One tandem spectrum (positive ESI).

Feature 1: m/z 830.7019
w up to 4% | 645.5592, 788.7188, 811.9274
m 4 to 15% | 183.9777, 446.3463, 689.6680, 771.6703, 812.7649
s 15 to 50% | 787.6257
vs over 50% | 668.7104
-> Best ion formula, uncertain: C47H97N3O6P+. Another ion of the same compound would help confirm this. RT 3648 s.

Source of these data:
Source: Mus musculus
Instrument: LTQ Orbitrap Velos
This injection: method: lipidomics LC-MS/MS positive mode, LTQ Orbitrap Velos; material: lung; treatment: mock infection (PBS); time: 2 days
Data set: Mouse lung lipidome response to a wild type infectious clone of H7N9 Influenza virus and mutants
